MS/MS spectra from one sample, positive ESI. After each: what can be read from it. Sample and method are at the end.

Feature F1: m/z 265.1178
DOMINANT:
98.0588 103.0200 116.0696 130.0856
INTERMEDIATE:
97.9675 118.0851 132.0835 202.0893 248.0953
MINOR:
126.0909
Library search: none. Candidate ion formulas, none certain: C10H21N2O4S+ 0.48. By mass alone: 118.0851 C5H12NO2+, 116.0696 C5H10NO2+. Elutes at 1.9 min.

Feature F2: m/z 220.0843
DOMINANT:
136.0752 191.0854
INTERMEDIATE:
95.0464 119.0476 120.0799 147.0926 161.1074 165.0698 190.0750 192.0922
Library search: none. No confident formula. Mass differences fit CH2O to 190.0750. Elutes at 1.9 min.

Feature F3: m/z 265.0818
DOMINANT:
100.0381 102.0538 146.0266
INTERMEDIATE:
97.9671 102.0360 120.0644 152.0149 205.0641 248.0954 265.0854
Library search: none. Candidate ion formulas, none certain: C9H17N2O5S+ 0.24. By mass alone: 120.0644 C4H10NO3+, 102.0538 C4H8NO2+. Elutes at 2.0 min.

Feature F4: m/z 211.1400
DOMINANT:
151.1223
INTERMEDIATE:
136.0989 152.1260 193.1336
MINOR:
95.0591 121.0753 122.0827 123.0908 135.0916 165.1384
Likely formula C11H18N2O2 ([M+H]+, ion C11H19N2O2+). Elutes at 2.1 min.
Fragment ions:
- 193.1336 = C11H17N2O+ (loss of H2O)
- 165.1384 = C10H17N2+ (loss of CH2O2)
- 151.1223 = C9H15N2+ (loss of C2H4O2)
- 135.0916 = C8H11N2+ (loss of C3H8O2)
- 123.0908 = C7H11N2+ (loss of C4H8O2)
- 121.0753 = C7H9N2+ (loss of C4H10O2)
- 95.0591 = C5H7N2+

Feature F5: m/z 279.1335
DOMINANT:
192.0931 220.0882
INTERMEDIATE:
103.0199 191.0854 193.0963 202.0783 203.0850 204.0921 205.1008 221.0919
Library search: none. Candidate ion formulas, none certain: C19H19O2+ 0.16. Elutes at 3.5 min.

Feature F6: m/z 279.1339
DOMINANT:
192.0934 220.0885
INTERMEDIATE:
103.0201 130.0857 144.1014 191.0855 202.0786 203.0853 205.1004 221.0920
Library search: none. Candidate ion formulas, none certain: C11H23N2O4S+ 0.30. Elutes at 3.5 min.

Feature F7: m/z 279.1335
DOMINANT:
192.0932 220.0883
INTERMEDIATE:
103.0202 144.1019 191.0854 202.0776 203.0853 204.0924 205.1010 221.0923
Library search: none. Candidate ion formulas, none certain: C11H23N2O4S+ 0.08. Elutes at 3.6 min.

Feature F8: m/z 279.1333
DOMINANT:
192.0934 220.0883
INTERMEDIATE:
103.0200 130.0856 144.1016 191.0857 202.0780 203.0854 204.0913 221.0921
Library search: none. Candidate ion formulas, none certain: C11H23N2O4S+ 0.35. Elutes at 3.6 min.

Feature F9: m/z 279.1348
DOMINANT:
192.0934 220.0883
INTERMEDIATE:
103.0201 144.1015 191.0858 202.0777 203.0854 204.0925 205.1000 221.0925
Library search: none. Candidate ion formulas, none certain: C11H23N2O4S+ 0.64. If right, neutral C11H22N2O4S, [M+H]+. Assuming C11H23N2O4S+: fragment formulas: 205.1000 C8H17N2O2S+, 203.0854 C8H15N2O2S+, 191.0858 C7H15N2O2S+, 144.1015 C7H14NO2+, 103.0201 C4H7OS+. Elutes at 3.6 min.

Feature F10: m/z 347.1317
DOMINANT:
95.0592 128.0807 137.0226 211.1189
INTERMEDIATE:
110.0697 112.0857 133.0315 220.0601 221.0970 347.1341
Ion formula probably C16H19N4O5+. Elutes at 3.6 min.
Ranked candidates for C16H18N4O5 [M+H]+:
- CC1OC(c2cccc(O)c2O)=NC1C(=O)N(O)CCc1c[nH]cn1 23%
- OPV, CC1ON(CCc2cnc[nH]2)C(=O)C1NC(=O)c1cccc(O)c1O 20%
- not listed 57%
Fragment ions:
- 347.1341 = precursor
- 220.0601 = C11H10NO4+
- 211.1189 = C9H15N4O2+
- 137.0226 = C7H5O3+
- 128.0807 = C5H10N3O+
- 112.0857 = C5H10N3+
- 110.0697 = C5H8N3+
- 95.0592 = C5H7N2+

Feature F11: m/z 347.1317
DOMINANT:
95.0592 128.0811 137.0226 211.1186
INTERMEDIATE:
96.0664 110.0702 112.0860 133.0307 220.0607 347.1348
Likely formula C16H18N4O5 ([M+H]+, ion C16H19N4O5+). Likely class: Carboxylic acids and derivatives. Elutes at 3.6 min.
Ranked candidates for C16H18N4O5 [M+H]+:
- CC1OC(c2cccc(O)c2O)=NC1C(=O)N(O)CCc1c[nH]cn1 30%
- OPV, CC1ON(CCc2cnc[nH]2)C(=O)C1NC(=O)c1cccc(O)c1O 23%
- not listed 47%
Fragment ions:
- 347.1348 = precursor
- 220.0607 = C11H10NO4+
- 211.1186 = C9H15N4O2+
- 137.0226 = C7H5O3+
- 128.0811 = C5H10N3O+
- 112.0860 = C5H10N3+
- 110.0702 = C5H8N3+
- 95.0592 = C5H7N2+

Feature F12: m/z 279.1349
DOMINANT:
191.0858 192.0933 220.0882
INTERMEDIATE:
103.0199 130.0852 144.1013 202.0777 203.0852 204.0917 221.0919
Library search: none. Candidate ion formulas, none certain: C11H23N2O4S+ 0.67. If right, neutral C11H22N2O4S, [M+H]+. Assuming C11H23N2O4S+: fragment formulas: 203.0852 C8H15N2O2S+, 191.0858 C7H15N2O2S+, 144.1013 C7H14NO2+, 130.0852 C6H12NO2+, 103.0199 C4H7OS+. Elutes at 3.7 min.

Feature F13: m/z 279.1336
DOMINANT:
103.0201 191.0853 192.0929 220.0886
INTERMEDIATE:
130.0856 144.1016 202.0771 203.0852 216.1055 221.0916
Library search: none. Candidate ion formulas, none certain: C11H23N2O4S+ 0.46. Elutes at 3.7 min.

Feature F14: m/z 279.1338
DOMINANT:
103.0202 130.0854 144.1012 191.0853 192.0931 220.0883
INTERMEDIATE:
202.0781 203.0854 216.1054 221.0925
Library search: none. Candidate ion formulas, none certain: C11H23N2O4S+ 0.55. Assuming C11H23N2O4S+: fragments: 216.1054 C10H18NO2S+, 203.0854 C8H15N2O2S+, 191.0853 C7H15N2O2S+, 144.1012 C7H14NO2+, 130.0854 C6H12NO2+, 103.0202 C4H7OS+. Elutes at 3.7 min.

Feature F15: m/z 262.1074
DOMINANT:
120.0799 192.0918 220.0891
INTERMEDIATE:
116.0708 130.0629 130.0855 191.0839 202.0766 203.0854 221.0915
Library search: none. No confident formula. By mass alone: 116.0708 C5H10NO2+. Elutes at 3.7 min.

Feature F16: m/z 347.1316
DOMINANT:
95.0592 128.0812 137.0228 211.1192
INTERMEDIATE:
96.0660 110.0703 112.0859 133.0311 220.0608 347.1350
Likely formula C16H18N4O5 ([M+H]+, ion C16H19N4O5+). Elutes at 3.7 min.
Ranked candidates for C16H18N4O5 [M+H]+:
- CC1OC(c2cccc(O)c2O)=NC1C(=O)N(O)CCc1c[nH]cn1 30%
- OPV, CC1ON(CCc2cnc[nH]2)C(=O)C1NC(=O)c1cccc(O)c1O 23%
- not listed 47%
Fragment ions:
- 347.1350 = precursor
- 220.0608 = C11H10NO4+
- 137.0228 = C7H5O3+
- 128.0812 = C5H10N3O+
- 112.0859 = C5H10N3+
- 110.0703 = C5H8N3+
- 95.0592 = C5H7N2+

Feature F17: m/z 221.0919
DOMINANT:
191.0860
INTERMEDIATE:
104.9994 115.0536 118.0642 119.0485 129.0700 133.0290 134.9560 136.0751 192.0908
Ion formula probably C11H13N2O3+. This scan alone may not settle the call. Elutes at 3.8 min.
Fragment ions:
- 136.0751 = C8H10NO+ (loss of C3H3NO2)
- 133.0290 = C8H5O2+ (loss of C3H8N2O)
- 129.0700 = C10H9+ (loss of CH4N2O3)
- 119.0485 = C8H7O+
- 118.0642 = C8H8N+
- 115.0536 = C9H7+

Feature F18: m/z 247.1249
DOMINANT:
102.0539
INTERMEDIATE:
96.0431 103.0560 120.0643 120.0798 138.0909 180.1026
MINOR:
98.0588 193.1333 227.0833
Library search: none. No confident formula. By mass alone: 120.0643 C4H10NO3+, 102.0539 C4H8NO2+. Elutes at 3.8 min.

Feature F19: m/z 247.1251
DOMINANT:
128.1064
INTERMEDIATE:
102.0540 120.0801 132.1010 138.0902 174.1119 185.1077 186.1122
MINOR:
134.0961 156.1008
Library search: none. No confident formula. By mass alone: 134.0961 C9H12N+, 102.0540 C4H8NO2+. Elutes at 3.8 min.

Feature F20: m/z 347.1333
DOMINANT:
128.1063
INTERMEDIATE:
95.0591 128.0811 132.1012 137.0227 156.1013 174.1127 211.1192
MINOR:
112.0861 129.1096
Likely formula C16H18N4O5 ([M+H]+, ion C16H19N4O5+). Likely class: Carboxylic acids and derivatives. This scan alone may not settle the call. Elutes at 3.9 min.
Ranked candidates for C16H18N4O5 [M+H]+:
- CC1OC(c2cccc(O)c2O)=NC1C(=O)N(O)CCc1c[nH]cn1 25%
- OPV, CC1ON(CCc2cnc[nH]2)C(=O)C1NC(=O)c1cccc(O)c1O 18%
- not listed 57%
Fragment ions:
- 156.1013 = C8H14NO2+
- 137.0227 = C7H5O3+
- 132.1012 = C6H14NO2+
- 128.1063 = C7H14NO+
- 128.0811 = C5H10N3O+
- 112.0861 = C5H10N3+
- 95.0591 = C5H7N2+

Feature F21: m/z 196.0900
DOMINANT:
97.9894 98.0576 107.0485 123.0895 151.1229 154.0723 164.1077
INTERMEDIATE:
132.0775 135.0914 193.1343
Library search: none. No confident formula. Elutes at 3.9 min.

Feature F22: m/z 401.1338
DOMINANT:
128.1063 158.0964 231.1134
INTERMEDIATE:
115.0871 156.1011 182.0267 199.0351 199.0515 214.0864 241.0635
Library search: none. Candidate ion formulas, none certain: C20H21N2O7+ 0.11. By mass alone: 115.0871 C5H11N2O+. Elutes at 3.9 min.

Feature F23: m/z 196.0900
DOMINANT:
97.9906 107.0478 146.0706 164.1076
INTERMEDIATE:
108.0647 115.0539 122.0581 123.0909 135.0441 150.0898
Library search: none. No confident formula. Elutes at 4.0 min.

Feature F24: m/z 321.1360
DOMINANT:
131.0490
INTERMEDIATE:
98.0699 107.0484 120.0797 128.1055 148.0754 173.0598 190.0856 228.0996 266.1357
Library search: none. Candidate ion formulas, none certain: C15H21N4O2S+ 0.12. Elutes at 4.0 min.

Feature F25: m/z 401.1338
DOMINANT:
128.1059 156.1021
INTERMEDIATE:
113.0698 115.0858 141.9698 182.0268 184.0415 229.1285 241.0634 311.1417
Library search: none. No confident formula. By mass alone: 115.0858 C5H11N2O+. Elutes at 4.0 min.

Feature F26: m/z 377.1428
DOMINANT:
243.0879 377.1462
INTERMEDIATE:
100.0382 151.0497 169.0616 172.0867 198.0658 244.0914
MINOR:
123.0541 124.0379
[M+H]+ of C17H20N4O6, probably Riboflavin, Cc1cc2nc3c(=O)[nH]c(=O)nc-3n(CC(O)C(O)C(O)CO)c2cc1C. Likely class: Pteridines and derivatives. Elutes at 4.1 min.
Ranked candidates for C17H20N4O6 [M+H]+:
- Riboflavin, Cc1cc2nc3c(=O)[nH]c(=O)nc-3n(CC(O)C(O)C(O)CO)c2cc1C 73%
- Cc1cc2nc(-c3nnco3)c(=O)n(CC(O)C(O)C(O)CO)c2cc1C 8%
- Cc1cc2nc3[nH]c(=O)n(CC(O)C(O)C(O)CO)c(=O)c3nc2cc1C 7%
- Cc1cccc2c1nc1c(=O)n(C)c(=O)nc-1n2CC(O)C(O)C(O)CO 4%
- not listed 8%
Fragment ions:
- 377.1462 = precursor
- 243.0879 = C12H11N4O2+ from *n1c2nc(=O)[nH]c(=O)c-2nc2cc(C)c(C)cc21
- 198.0658 = C11H8N3O+
- 172.0867 = C10H10N3+
- 169.0616 = C7H9N2O3+
- 151.0497 = C7H7N2O2+
- 124.0379 = C6H6NO2+
- 123.0541 = C6H7N2O+
- 100.0382 = C4H6NO2+

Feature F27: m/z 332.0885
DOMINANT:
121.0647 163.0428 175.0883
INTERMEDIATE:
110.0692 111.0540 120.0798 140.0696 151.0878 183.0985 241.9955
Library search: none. Candidate ion formulas, none certain: C12H18N3O6S+ 0.14. Elutes at 4.2 min.

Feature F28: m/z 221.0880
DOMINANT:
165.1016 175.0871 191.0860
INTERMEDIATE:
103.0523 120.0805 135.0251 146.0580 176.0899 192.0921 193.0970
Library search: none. No confident formula. Mass differences fit C2H5NO2 to 146.0580. Elutes at 4.2 min.

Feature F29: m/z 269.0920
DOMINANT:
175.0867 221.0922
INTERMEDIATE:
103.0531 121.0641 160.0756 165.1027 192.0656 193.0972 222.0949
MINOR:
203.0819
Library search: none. Candidate ion formulas, none certain: C15H13N2O3+ 0.54; C12H17N2O3S+ 0.44. Assuming C15H13N2O3+: fragment formulas: 203.0819 C11H11N2O2+, 192.0656 C10H10NO3+, 160.0756 C10H10NO+, 121.0641 C8H9O+, 103.0531 C8H7+. Elutes at 4.3 min.

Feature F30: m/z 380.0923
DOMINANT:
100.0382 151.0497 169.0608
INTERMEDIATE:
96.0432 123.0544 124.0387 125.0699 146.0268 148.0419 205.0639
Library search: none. Candidate ion formulas, none certain: C17H17F2N3O3P+ 0.12. Elutes at 4.3 min.

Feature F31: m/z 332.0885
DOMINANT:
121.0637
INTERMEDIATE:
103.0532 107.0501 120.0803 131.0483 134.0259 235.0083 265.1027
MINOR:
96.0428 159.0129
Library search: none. No confident formula. Elutes at 4.3 min.

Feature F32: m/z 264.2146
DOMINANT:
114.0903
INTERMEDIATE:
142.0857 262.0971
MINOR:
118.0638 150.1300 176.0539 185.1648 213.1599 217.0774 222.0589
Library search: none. Candidate ion formulas, none certain: C13H30NO4+ 0.08. Elutes at 4.4 min.

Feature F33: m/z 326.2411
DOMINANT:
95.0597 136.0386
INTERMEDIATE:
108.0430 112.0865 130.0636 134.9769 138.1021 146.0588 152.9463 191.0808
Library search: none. Candidate ion formulas, none certain: C15H37NO4P+ 0.15. Elutes at 4.4 min.

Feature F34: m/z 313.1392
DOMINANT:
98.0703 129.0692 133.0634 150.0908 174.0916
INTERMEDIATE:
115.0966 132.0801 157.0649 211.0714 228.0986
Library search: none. No confident formula. Elutes at 4.4 min.

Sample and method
Species: Photorhabdus or Xenorhabdus
Instrument: impact
Preparation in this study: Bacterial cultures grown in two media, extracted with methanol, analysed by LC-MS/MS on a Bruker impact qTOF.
This injection: method: Bruker impact qTOF LC-MS/MS; material: bacterial culture extract; extract: methanol
Project: PhotoXeno Thai screen
Repository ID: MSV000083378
